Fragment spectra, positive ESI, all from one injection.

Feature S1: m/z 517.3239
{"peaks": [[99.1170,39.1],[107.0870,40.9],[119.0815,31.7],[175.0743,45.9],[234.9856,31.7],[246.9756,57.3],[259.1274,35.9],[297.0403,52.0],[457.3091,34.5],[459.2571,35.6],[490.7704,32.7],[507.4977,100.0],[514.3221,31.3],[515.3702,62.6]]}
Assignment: By mass alone: 107.0870 C8H11+, 99.1170 C7H15+. Formula: undetermined. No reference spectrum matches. RT = 5.9 min

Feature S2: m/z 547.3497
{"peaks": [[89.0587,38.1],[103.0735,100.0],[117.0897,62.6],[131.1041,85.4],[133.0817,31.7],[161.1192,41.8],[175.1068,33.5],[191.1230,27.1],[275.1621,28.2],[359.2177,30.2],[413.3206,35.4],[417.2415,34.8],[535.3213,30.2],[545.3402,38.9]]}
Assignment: By mass alone: 89.0587 C4H9O2+. Commonly read as 89.0587 (polyethylene glycol unit), though other structures fit. Formula: undetermined. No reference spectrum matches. RT = 5.6 min

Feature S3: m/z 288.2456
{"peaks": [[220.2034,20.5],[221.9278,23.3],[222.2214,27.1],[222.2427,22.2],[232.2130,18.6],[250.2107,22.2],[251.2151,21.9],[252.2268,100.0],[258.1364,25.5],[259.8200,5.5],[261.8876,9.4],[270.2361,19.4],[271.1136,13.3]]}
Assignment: Neutral losses: H2O to 270.2361, 2 H2O to 252.2268. Formula: undetermined. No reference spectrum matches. RT = 4.3 min

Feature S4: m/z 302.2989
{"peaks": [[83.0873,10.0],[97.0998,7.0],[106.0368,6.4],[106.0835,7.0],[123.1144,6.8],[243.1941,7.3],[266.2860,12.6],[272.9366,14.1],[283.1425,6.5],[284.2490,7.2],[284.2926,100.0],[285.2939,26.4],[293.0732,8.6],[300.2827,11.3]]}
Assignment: By mass alone: 97.0998 C7H13+, 83.0873 C6H11+. Formula: undetermined. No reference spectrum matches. RT = 5.6 min

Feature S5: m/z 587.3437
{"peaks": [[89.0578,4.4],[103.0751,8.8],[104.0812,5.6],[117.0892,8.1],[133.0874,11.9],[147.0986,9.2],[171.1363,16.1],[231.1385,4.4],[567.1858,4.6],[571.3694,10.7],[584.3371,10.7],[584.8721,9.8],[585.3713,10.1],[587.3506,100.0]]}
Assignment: By mass alone: 104.0812 C3H10N3O+. Formula: undetermined. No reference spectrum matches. RT = 4.7 min

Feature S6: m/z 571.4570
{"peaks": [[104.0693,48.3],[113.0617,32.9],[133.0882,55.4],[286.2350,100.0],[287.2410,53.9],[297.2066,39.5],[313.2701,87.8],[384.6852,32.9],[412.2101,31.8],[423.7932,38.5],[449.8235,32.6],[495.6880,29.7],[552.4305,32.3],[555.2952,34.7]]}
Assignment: The ion at 286.2350 would be the monomer if this is a proton-bound dimer. By mass alone: 113.0617 C6H9O2+, 104.0693 C4H10NO2+. Formula: undetermined. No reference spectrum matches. RT = 5.8 min

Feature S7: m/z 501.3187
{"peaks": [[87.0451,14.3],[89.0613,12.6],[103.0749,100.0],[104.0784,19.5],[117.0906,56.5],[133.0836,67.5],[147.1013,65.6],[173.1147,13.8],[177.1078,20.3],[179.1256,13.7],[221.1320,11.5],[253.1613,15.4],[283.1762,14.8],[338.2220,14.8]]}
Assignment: By mass alone: 89.0613 C4H9O2+, 87.0451 C4H7O2+. Formula: undetermined. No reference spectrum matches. RT = 4.5 min

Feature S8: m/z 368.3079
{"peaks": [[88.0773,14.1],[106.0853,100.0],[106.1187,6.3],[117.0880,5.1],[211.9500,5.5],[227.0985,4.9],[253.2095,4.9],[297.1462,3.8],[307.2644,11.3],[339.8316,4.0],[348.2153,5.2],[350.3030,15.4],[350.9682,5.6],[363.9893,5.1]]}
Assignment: By mass alone: 106.0853 C4H12NO2+, 88.0773 C4H10NO+. Formula: undetermined. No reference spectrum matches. RT = 6.4 min

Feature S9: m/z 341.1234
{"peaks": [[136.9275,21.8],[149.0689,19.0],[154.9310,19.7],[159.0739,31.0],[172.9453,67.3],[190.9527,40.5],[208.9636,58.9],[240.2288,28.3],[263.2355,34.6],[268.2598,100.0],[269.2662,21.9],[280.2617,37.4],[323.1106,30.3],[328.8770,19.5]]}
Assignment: Neutral losses: H2O to 323.1106. Formula: undetermined. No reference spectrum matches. RT = 5.4 min

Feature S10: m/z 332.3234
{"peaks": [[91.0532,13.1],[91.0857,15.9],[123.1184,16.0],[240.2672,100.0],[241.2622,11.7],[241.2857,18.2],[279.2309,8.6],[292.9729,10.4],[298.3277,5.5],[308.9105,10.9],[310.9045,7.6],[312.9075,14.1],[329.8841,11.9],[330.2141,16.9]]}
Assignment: Neutral losses: C3H9NO2 to 241.2622. By mass alone: 123.1184 C9H15+, 91.0857 C3H11N2O+. Formula: undetermined. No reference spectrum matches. RT = 6.3 min

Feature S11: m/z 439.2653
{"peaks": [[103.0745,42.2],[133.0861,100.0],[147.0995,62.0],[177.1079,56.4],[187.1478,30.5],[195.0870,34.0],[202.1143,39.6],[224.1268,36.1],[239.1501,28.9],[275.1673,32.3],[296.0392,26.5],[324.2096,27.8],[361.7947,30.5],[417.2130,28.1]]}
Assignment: Formula: undetermined. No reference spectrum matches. RT = 4.2 min

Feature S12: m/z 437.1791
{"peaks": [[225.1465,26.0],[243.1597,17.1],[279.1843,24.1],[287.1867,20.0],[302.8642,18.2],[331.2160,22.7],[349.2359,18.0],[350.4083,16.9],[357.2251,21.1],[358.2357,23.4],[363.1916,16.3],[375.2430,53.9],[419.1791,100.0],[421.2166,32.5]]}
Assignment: Neutral losses: SO3 to 357.2251. Formula: undetermined. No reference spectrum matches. RT = 6.2 min

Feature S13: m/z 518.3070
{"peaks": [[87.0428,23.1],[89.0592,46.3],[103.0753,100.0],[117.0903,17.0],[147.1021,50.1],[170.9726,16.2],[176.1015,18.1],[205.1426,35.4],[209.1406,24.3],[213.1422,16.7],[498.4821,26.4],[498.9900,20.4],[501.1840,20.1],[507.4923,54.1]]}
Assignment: By mass alone: 89.0592 C4H9O2+, 87.0428 C4H7O2+. Commonly read as 89.0592 (polyethylene glycol unit), though other structures fit. Formula: undetermined. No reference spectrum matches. RT = 4.3 min

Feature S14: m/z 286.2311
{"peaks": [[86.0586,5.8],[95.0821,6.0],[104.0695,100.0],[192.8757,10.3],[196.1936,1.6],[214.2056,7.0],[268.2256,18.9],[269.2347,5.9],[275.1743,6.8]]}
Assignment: By mass alone: 86.0586 C4H8NO+. Formula: undetermined. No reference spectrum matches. RT = 5.8 min

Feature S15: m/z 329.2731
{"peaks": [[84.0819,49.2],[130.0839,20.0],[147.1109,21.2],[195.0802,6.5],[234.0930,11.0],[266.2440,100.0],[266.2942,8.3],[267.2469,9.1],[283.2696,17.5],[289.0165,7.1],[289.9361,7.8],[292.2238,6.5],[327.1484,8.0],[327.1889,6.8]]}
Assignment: Neutral losses: CH2O2 to 283.2696. By mass alone: 84.0819 C5H10N+. Commonly read as 84.0819 (lysine or pipecolate immonium), though other structures fit. Formula: undetermined. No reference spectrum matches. RT = 4.6 min

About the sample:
Organism or sample type: Homo sapiens
Instrument: maXis
Material: facial skin swab
Method: C18 reverse phase, ESI positive, maXis
Clinical group: healthy
Extract: ethanol-water 1:1
Study: Shiseido skin samples
